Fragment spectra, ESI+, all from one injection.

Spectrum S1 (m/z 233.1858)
56.050: 160 [C3H6N+ loss of C8H19NO3] | 56.965: 35 | 57.034: 45 [C3H5O+ loss of C8H20N2O2]
58.066: 36 | 68.050: 36 | 69.070: 39
70.065: 51 [C4H8N+ loss of C7H17NO3] | 71.086: 36 | 72.081: 51 [C4H10N+ loss of C7H15NO3]
74.060: 714 [C3H8NO+ loss of C8H17NO2] | 82.065: 61 [C5H8N+ loss of C6H17NO3] | 84.044: 44 [C4H6NO+ loss of C7H19NO2]
84.960: 81 | 86.096: 256 [C5H12N+ loss of C6H13NO3] | 88.039: 39
88.112: 339 [C5H14N+ loss of C6H11NO3] | 98.060: 162 [C5H8NO+ loss of C6H17NO2] | 102.055: 42 [C4H8NO2+ loss of C7H17NO]
104.071: 235 [C4H10NO2+ loss of C7H15NO] | 110.060: 49 [C6H8NO+ loss of C5H17NO2] | 116.071: 140 [C5H10NO2+ loss of C6H15NO]
120.081: 47 [C8H10N+ loss of C3H15NO3] | 128.071: 375 [C6H10NO2+ loss of C5H15NO] | 128.131: 131
132.066: 102 [C5H10NO3+ loss of C6H15N] | 132.102: 267 [C6H14NO2+ loss of C5H11NO] | 146.081: 999 [C6H12NO3+ loss of C5H13N]
174.076: 229 | 174.112: 38 | 184.133: 54 [C10H18NO2+ loss of CH7NO]
186.113: 46 | 187.144: 198 [C9H19N2O2+ loss of C2H6O] | 188.128: 83 [C9H18NO3+ loss of C2H7N]
210.951: 55 | 215.139: 38 | 233.186: 536 [C11H25N2O3+ (precursor)]
ID: Best ion formula, uncertain: C11H25N2O3+. Class: Carboxylic acids and derivatives. It comes off at 32 s.

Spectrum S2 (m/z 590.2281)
72.081: 78 [C4H10N+] | 80.948: 67 | 85.029: 158 [C4H5O2+]
86.097: 55 [C5H12N+] | 96.075: 31 | 104.071: 77 [C4H10NO2+]
117.054: 44 [C5H9O3+] | 129.102: 34 | 152.056: 43 [C4H10NO5+]
171.149: 36 | 174.039: 65 [C6H8NO5+] | 175.894: 35
200.092: 77 [C9H14NO4+] | 230.102: 119 [C10H16NO5+] | 248.113: 999 [C10H18NO6+]
249.116: 51 | 410.166: 68 [C16H28NO11+ loss of C6H12O6] | 477.538: 33
495.895: 37
ID: C22H40NO17+; most likely C22H39NO17 as [M+H]+. No structure assigned. It comes off at 22 s.

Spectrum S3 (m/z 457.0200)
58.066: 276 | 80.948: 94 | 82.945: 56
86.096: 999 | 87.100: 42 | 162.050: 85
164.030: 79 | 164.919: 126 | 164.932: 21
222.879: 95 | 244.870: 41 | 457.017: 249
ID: Small ions: 86.096 C5H12N+, 58.066 C3H8N+. Possible markers: 86.096 (leucine or isoleucine immonium). It comes off at 17 s.

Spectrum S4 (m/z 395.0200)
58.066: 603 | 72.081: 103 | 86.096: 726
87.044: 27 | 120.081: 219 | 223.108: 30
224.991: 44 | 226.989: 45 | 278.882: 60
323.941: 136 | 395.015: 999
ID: Small ions: 120.081 C8H10N+, 86.096 C5H12N+, 72.081 C4H10N+, 58.066 C3H8N+. Possible markers: 120.081 (phenylalanine immonium), 86.096 (leucine or isoleucine immonium). Candidate ion formulas, none certain: C17H14BrF2N2O2+ (score 0.22, explains 75%); C12H15N2O9S2+ (score 0.17, explains 81%). It comes off at 52 s.

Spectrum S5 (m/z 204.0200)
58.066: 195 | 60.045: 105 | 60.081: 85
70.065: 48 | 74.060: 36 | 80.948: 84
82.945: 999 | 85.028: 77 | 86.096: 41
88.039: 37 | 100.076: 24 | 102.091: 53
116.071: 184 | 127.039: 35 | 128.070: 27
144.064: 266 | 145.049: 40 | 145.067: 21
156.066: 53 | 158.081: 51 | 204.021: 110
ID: Unknown. It comes off at 18 s.

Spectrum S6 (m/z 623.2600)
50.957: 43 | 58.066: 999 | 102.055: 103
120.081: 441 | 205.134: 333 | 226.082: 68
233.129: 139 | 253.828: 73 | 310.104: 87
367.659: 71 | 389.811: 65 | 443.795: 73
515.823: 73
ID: Small ions: 120.081 C8H10N+, 102.055 C4H8NO2+, 58.066 C3H8N+. Possible markers: 120.081 (phenylalanine immonium). It comes off at 57 s.

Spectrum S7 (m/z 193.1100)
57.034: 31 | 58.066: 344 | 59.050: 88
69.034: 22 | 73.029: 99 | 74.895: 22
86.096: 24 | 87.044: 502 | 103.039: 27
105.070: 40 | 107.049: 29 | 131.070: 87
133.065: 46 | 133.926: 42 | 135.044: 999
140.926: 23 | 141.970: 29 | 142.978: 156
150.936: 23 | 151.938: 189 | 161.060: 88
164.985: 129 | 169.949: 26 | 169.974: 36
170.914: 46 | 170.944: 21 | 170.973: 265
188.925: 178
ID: Small ions: 59.050 C3H7O+, 58.066 C3H8N+. It comes off at 53 s.

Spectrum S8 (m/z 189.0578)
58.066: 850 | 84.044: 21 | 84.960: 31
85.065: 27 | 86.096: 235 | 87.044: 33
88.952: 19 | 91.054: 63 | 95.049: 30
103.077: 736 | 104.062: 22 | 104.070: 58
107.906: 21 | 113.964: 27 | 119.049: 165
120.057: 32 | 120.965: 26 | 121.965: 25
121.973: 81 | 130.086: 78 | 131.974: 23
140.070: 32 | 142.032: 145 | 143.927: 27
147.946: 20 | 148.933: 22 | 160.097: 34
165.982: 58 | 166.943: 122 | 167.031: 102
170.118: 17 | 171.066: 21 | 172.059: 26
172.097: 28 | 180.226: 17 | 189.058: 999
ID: Not annotated. It comes off at 45 s.

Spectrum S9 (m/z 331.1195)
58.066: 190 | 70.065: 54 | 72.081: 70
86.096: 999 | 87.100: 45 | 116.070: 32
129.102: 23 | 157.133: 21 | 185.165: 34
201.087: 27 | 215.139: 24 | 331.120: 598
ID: Candidate ion formulas, none certain: C17H20N2O3P+ (score 0.55, explains 78%); C18H20ClN2O2+ (score 0.27, explains 78%). Top candidate: [M+H]+ of C17H19N2O3P. Assuming C17H20N2O3P+: fragments: 86.096 C5H12N+, 72.081 C4H10N+, 70.065 C4H8N+, 58.066 C3H8N+. It comes off at 35 s.

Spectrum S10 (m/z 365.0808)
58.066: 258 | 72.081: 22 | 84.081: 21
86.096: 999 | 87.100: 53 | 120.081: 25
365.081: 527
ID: Small ions: 86.096 C5H12N+, 58.066 C3H8N+. Possible markers: 86.096 (leucine or isoleucine immonium). Candidate ion formulas, none certain: C18H19Cl2N2O2+ (score 0.35, explains 89%). It comes off at 56 s.

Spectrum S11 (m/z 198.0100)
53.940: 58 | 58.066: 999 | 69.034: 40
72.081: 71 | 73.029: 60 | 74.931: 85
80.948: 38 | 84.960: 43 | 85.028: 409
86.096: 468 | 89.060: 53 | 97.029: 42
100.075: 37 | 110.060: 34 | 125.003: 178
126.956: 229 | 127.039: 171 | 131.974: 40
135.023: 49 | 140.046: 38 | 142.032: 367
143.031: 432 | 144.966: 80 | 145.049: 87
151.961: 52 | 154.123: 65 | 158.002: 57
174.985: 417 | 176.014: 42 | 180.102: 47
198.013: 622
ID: No annotation. It comes off at 40 s.

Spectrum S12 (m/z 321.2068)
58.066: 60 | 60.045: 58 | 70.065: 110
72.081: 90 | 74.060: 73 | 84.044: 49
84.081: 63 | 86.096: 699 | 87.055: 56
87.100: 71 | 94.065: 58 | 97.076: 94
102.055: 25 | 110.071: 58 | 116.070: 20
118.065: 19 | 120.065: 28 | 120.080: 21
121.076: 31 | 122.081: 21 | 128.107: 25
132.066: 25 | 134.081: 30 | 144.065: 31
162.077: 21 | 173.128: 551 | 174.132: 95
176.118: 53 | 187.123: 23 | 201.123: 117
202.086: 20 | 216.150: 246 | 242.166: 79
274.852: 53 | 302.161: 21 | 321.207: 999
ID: Small ions: 173.128 C8H17N2O2+, 110.071 C5H8N3+, 97.076 C5H9N2+, 94.065 C6H8N+, 87.055 C3H7N2O+, 86.096 C5H12N+, 84.081 C5H10N+, 84.044 C4H6NO+, 74.060 C3H8NO+, 72.081 C4H10N+, 70.065 C4H8N+, 60.045 C2H6NO+, 58.066 C3H8N+. Possible markers: 86.096 (leucine or isoleucine immonium), 70.065 (proline immonium). It comes off at 31 s.

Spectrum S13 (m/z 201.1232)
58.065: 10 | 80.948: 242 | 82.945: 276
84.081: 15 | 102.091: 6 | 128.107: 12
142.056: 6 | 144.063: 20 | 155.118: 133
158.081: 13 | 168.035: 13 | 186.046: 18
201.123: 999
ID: Best ion formula, uncertain: C9H17N2O3+. This ion alone may not settle the call. It comes off at 18 s.

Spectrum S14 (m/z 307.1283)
56.050: 101 [C3H6N+] | 70.065: 73 [C4H8N+] | 72.081: 53 [C4H10N+]
74.060: 803 [C3H8NO+] | 84.045: 37 | 86.096: 83 [C5H12N+]
87.044: 157 [C4H7O2+] | 110.072: 34 | 116.070: 36
122.081: 84 [C4H12NO3+ loss of C11H7NO2] | 137.060: 40 [C8H9O2+ loss of C7H10N2O3] | 142.065: 93 [C10H8N+ loss of C5H11NO5]
144.081: 218 [C10H10N+ loss of C5H9NO5] | 188.071: 999 [C11H10NO2+ loss of C4H9NO3] | 189.074: 37
202.086: 33 | 234.076: 529 [C12H12NO4+ loss of C3H7NO]
ID: Best ion formula, uncertain: C15H19N2O5+. It comes off at 34 s.
Possible structures for C15H18N2O5 [M+H]+ (probability): CC(O)C(NC(Cc1c[nH]c2ccccc12)C(=O)O)C(=O)O, p=13%; none of these, p=87%

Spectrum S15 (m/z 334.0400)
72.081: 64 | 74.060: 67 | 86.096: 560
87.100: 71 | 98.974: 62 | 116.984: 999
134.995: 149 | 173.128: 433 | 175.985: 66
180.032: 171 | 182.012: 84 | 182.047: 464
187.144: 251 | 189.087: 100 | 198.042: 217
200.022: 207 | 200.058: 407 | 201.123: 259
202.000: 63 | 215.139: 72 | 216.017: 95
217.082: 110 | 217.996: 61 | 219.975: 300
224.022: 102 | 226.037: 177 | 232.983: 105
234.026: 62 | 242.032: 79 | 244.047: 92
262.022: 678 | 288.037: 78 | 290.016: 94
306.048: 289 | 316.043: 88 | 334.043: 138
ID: Candidate ion formulas, none certain: C15H13ClN3O2S+ (score 0.65, explains 70%). Top candidate: [M+H]+ of C15H12ClN3O2S. Assuming C15H13ClN3O2S+: fragments: 288.037 C14H11ClN3S+, 232.983 C12H6ClOS+, 226.037 C9H9ClN3O2+, 224.022 C9H7ClN3O2+, 200.022 C7H7ClN3O2+, 198.042 C8H9ClN3O+, 182.047 C8H9ClN3+, 182.012 C7H5ClN3O+, 180.032 C8H7ClN3+, 134.995 C3H4ClN2O2+, 116.984 C3H2ClN2O+, 98.974 C3ClN2+, 74.060 C3H8NO+. It comes off at 28 s.

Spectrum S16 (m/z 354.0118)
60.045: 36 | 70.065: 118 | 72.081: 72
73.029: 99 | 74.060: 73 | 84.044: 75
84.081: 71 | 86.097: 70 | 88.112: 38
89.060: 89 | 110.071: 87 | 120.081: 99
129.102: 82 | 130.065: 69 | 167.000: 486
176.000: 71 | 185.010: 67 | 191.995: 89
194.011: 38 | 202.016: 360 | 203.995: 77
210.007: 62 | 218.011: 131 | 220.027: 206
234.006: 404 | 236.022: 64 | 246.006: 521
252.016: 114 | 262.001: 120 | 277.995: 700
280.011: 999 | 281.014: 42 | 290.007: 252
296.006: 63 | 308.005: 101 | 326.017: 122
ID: Mass differences fit CO to 326.017, C2H2O3 to 280.011. Small ions: 130.065 C9H8N+, 129.102 C6H13N2O+, 120.081 C8H10N+, 110.071 C5H8N3+, 89.060 C4H9O2+, 86.097 C5H12N+, 84.081 C5H10N+, 84.044 C4H6NO+, 74.060 C3H8NO+, 73.029 C3H5O2+, 72.081 C4H10N+, 70.065 C4H8N+. Candidate ion formulas, none certain: C12H9N3O8P+ (score 0.32, explains 94%); C14H13ClN3O2S2+ (score 0.24, explains 97%); C13H9ClN3O7+ (score 0.22, explains 90%). It comes off at 31 s.

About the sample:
Source given for the study: environmental samples
Acquired on: Q Exactive
Preparation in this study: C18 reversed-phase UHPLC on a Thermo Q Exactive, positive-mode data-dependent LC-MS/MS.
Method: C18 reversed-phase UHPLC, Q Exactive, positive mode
Dataset: EMP 500 Metabolomics
